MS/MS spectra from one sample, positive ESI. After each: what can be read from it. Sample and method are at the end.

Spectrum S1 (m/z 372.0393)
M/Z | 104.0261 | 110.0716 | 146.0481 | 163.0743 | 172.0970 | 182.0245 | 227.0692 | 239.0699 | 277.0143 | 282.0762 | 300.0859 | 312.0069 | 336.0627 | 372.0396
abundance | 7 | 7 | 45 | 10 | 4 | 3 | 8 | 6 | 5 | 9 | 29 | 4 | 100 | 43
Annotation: Neutral losses: HCl to 336.0627. By mass alone: 110.0716 C5H8N3+. No formula scored well. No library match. Eluted at 182 s.

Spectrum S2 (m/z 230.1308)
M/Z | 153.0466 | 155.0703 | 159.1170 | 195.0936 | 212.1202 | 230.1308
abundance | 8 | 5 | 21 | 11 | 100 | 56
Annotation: Neutral losses: H2O to 212.1202, H2O + NH3 to 195.0936. By mass alone: 159.1170 C12H15+. No formula scored well. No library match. Eluted at 267 s.

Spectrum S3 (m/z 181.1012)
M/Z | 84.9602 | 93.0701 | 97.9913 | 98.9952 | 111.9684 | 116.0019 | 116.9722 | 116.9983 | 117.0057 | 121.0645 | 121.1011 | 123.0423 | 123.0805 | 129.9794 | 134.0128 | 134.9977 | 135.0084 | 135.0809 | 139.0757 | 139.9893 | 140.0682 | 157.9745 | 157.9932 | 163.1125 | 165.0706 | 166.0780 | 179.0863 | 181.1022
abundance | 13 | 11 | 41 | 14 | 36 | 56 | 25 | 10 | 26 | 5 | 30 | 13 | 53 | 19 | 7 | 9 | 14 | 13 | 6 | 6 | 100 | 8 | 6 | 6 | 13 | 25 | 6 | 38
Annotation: Ion formula C14H13+; adduct and structure open. A better scan would help confirm this. Some main peaks are unassigned, so the spectrum may be mixed. Eluted at 280 s.

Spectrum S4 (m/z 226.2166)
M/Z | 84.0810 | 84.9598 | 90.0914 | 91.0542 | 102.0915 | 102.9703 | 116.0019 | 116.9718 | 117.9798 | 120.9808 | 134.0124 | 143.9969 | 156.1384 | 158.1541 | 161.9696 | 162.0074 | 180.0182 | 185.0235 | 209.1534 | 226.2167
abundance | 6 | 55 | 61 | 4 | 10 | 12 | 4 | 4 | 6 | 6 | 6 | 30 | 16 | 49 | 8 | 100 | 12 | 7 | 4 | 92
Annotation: Ion formula C14H28NO+; adduct and structure open. A better scan would help confirm this. Eluted at 291 s.

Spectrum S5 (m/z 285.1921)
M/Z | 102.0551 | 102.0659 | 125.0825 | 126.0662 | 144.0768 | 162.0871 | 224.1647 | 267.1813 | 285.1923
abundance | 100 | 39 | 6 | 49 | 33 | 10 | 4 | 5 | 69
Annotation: Tentative composition C13H25N4O3+. Eluted at 298 s.
Peak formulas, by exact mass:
  m/z 285.1923 C13H25N4O3+ precursor
  m/z 267.1813 C13H23N4O2+ (loss of H2O)
  m/z 162.0871 C5H12N3O3+
  m/z 144.0768 C5H10N3O2+
  m/z 126.0662 C5H8N3O+
  m/z 125.0825 C5H9N4+
  m/z 102.0659 C3H8N3O+
  m/z 102.0551 C4H8NO2+

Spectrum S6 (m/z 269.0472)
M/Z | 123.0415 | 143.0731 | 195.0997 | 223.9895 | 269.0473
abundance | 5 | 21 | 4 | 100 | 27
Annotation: Neutral losses: C2H7N to 223.9895. Tentative formulas, best first: C15H10ClN2O+, score 0.33. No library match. Eluted at 308 s.

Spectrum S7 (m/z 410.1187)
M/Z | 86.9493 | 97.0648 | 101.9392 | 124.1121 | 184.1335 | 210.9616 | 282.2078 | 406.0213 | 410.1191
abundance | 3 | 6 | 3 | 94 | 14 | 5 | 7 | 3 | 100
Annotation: By mass alone: 124.1121 C8H14N+, 97.0648 C6H9O+. Tentative formulas, best first: C13H26NNaO10P+, score 0.44. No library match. Eluted at 317 s.

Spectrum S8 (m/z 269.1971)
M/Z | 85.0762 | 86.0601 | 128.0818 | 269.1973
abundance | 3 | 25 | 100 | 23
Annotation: Tentative composition C13H25N4O2+. Eluted at 347 s.
Peak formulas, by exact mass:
  m/z 269.1973 C13H25N4O2+ precursor
  m/z 128.0818 C5H10N3O+
  m/z 86.0601 C4H8NO+

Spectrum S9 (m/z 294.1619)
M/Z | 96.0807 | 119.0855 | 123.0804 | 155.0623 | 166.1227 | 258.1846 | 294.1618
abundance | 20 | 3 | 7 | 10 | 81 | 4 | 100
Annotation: By mass alone: 166.1227 C10H16NO+, 123.0804 C8H11O+, 96.0807 C6H10N+. Tentative formulas, best first: C17H25ClNO+, score 0.46. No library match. Eluted at 352 s.

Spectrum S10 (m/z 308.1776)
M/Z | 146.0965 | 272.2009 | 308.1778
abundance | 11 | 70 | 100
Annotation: Ion C18H27ClNO+, likely [M+H]+ of C18H26ClNO; structure open. Eluted at 358 s.
Peak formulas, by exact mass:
  m/z 308.1778 C18H27ClNO+ precursor
  m/z 272.2009 C18H26NO+ (loss of HCl)
  m/z 146.0965 C10H12N+

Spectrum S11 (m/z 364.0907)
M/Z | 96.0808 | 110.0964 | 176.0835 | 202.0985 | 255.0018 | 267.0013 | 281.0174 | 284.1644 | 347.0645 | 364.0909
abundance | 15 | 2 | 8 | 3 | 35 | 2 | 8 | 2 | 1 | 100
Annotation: By mass alone: 110.0964 C7H12N+, 96.0808 C6H10N+. Tentative formulas, best first: C12H19N3O8P+, score 0.45; C18H23BrNO2+, score 0.25; C17H15N3NaO5+, score 0.11. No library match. Eluted at 375 s.

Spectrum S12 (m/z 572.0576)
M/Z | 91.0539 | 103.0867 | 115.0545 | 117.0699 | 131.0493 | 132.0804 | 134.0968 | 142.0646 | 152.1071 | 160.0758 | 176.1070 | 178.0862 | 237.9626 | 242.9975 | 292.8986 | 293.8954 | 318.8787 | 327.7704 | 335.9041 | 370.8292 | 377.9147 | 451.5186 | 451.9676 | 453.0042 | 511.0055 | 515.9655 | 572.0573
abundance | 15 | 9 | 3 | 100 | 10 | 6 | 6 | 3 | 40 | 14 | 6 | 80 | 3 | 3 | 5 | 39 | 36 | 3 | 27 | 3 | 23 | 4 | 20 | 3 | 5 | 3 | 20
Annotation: By mass alone: 152.1071 C9H14NO+, 134.0968 C9H12N+, 132.0804 C9H10N+, 117.0699 C9H9+, 103.0867 C4H11N2O+, 91.0539 C7H7+. No formula scored well. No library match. Eluted at 404 s.

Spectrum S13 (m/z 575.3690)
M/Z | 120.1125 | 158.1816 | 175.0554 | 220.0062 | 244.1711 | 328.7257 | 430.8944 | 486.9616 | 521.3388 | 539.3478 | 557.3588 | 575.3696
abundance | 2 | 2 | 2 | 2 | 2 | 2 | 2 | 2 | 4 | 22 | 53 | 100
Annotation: Tentative composition C32H51N2O7+. Eluted at 406 s.
Peak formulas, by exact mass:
  m/z 575.3696 C32H51N2O7+ precursor
  m/z 557.3588 C32H49N2O6+ (loss of H2O)
  m/z 539.3478 C32H47N2O5+ (loss of 2 H2O)
  m/z 521.3388 C32H45N2O4+ (loss of 3 H2O)

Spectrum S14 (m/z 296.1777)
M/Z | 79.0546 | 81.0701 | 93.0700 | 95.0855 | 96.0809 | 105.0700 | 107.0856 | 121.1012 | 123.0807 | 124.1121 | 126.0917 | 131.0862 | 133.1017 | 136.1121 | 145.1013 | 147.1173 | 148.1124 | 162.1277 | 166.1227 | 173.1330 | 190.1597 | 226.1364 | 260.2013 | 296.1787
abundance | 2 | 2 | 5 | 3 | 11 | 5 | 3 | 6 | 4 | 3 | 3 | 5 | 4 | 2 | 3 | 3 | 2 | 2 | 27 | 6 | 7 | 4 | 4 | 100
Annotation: Neutral losses: HCl to 260.2013. By mass alone: 173.1330 C13H17+, 166.1227 C10H16NO+, 162.1277 C11H16N+, 148.1124 C10H14N+, 147.1173 C11H15+, 145.1013 C11H13+, 136.1121 C9H14N+, 133.1017 C10H13+, 126.0917 C7H12NO+, 124.1121 C8H14N+, 123.0807 C8H11O+, 121.1012 C9H13+, 107.0856 C8H11+, 105.0700 C8H9+, 96.0809 C6H10N+, 95.0855 C7H11+, 93.0700 C7H9+, 81.0701 C6H9+, 79.0546 C6H7+. Tentative formulas, best first: C17H27ClNO+, score 0.33. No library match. Eluted at 415 s.

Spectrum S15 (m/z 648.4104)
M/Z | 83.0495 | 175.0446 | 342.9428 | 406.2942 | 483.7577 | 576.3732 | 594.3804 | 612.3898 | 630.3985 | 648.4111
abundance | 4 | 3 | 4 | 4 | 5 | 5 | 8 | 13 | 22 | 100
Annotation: Tentative composition C36H58NO9+. Eluted at 437 s.
Peak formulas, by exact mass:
  m/z 648.4111 C36H58NO9+ precursor
  m/z 630.3985 C36H56NO8+ (loss of H2O)
  m/z 612.3898 C36H54NO7+ (loss of 2 H2O)
  m/z 594.3804 C36H52NO6+ (loss of 3 H2O)
  m/z 406.2942 C24H40NO4+
  m/z 83.0495 C5H7O+
Ranked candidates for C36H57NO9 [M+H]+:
  COC1C(O)CCC(CC(C)C2CCCC=CCC(C)=CCC3OC(O)(C(=O)C(=O)N4CCCCC4C(=O)O2)C(C)CC3C)C1O 0.13
  none of these 0.87

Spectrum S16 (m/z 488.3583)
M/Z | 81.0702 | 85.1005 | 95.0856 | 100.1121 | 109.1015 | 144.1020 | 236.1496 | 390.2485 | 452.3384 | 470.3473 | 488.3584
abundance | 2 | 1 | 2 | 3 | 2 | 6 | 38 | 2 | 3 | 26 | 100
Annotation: Tentative composition C26H50NO7+. Eluted at 557 s.
Peak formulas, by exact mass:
  m/z 488.3584 C26H50NO7+ precursor
  m/z 470.3473 C26H48NO6+ (loss of H2O)
  m/z 452.3384 C26H46NO5+ (loss of 2 H2O)
  m/z 390.2485 C19H36NO7+ (loss of C7H14)
  m/z 236.1496 C10H22NO5+
  m/z 144.1020 C7H14NO2+
  m/z 100.1121 C6H14N+
  m/z 95.0856 C7H11+
  m/z 81.0702 C6H9+

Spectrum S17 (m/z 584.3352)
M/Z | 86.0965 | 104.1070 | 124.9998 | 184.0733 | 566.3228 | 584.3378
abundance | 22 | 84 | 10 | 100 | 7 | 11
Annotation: A weak lead: LPC 22:6;O, C30H50NO8P, [M+H]+. Eluted at 560 s.
Peak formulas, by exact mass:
  m/z 584.3378 C30H51NO8P+ precursor
  m/z 566.3228 C30H49NO7P+ (loss of H2O)
  m/z 184.0733 C5H15NO4P+
  m/z 124.9998 C2H6O4P+
  m/z 104.1070 C5H14NO+
  m/z 86.0965 C5H12N+

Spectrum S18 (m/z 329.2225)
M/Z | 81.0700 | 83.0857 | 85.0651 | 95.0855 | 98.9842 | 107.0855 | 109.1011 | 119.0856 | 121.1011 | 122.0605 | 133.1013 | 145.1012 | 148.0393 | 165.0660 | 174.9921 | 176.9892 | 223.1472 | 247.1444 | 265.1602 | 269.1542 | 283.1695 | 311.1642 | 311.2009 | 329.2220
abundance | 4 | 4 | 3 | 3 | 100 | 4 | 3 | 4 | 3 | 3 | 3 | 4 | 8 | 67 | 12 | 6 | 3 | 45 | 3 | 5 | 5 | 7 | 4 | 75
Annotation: Ion C20H29N2O2+, likely [M+H]+ of C20H28N2O2; structure open. Class: Benzene and substituted derivatives. Eluted at 567 s.
Peak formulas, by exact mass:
  m/z 329.2220 C20H29N2O2+ precursor
  m/z 283.1695 C19H23O2+ (loss of CH6N2)
  m/z 269.1542 C18H21O2+ (loss of C2H8N2)
  m/z 247.1444 C14H19N2O2+ (loss of C6H10)
  m/z 165.0660 C8H9N2O2+
  m/z 148.0393 C8H6NO2+
  m/z 119.0856 C9H11+
  m/z 107.0855 C8H11+
Ranked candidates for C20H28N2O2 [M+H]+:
  4-N,4-N-dicyclohexylbenzene-1,4-dicarboxamide, NC(=O)c1ccc(C(=O)N(C2CCCCC2)C2CCCCC2)cc1 0.20
  3-N,3-N-dicyclohexylbenzene-1,3-dicarboxamide, NC(=O)c1cccc(C(=O)N(C2CCCCC2)C2CCCCC2)c1 0.06
  1-N,4-N-dicyclohexylbenzene-1,4-dicarboxamide, O=C(NC1CCCCC1)c1ccc(C(=O)NC2CCCCC2)cc1 0.03
  none of these 0.71

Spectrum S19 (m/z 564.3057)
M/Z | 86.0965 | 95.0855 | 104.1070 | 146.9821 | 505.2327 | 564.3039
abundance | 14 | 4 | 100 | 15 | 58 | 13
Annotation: Likely the lipid LPC 20:5 (C28H48NO7P, [M+Na]+). Eluted at 588 s.
Peak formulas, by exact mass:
  m/z 564.3039 C28H48NNaO7P+ precursor
  m/z 505.2327 C25H39NaO7P+ (loss of C3H9N)
  m/z 146.9821 C2H5NaO4P+
  m/z 104.1070 C5H14NO+
  m/z 86.0965 C5H12N+

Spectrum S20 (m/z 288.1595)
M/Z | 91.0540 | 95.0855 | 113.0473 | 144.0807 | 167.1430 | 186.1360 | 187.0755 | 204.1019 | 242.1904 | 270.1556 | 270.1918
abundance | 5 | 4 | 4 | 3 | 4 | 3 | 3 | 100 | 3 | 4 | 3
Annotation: Ion C17H22NO3+, likely [M+H]+ of C17H21NO3; structure open. Eluted at 597 s.
Peak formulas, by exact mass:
  m/z 204.1019 C12H14NO2+ (loss of C5H8O)
  m/z 167.1430 C11H19O+
  m/z 91.0540 C7H7+

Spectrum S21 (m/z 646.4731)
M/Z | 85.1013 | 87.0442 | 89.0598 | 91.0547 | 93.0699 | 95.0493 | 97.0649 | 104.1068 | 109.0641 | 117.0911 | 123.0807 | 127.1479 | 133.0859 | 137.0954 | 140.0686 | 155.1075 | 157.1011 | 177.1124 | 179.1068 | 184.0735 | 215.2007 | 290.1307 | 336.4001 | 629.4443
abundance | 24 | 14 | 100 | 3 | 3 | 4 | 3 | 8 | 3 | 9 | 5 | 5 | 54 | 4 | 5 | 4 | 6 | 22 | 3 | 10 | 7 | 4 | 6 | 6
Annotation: [M+NH4]+ of C31H64O12; a weak lead is CCCCCCCCCOCCOCCOCCOCCOCCOCCOCCOCCOCCOCCOCCO or something close to it. Class: Organooxygen compounds. Eluted at 601 s.
Peak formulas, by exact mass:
  m/z 215.2007 C13H27O2+
  m/z 177.1124 C8H17O4+
  m/z 157.1011 C12H13+
  m/z 133.0859 C6H13O3+
  m/z 127.1479 C9H19+
  m/z 123.0807 C8H11O+
  m/z 117.0911 C6H13O2+
  m/z 95.0493 C6H7O+
  m/z 89.0598 C4H9O2+
  m/z 87.0442 C4H7O2+
  m/z 85.1013 C6H13+
Ranked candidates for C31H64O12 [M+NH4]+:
  CCCCCCCCCOCCOCCOCCOCCOCCOCCOCCOCCOCCOCCOCCO 0.27
  none of these 0.73

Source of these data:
Source given for the study: environmental samples
MS platform: Q Exactive
Extract: solid phase extraction (PPL), methanol
Method: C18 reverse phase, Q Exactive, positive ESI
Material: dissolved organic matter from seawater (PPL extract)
Setting: oxycline
Data set: Lab ETNP 2017 and 2018
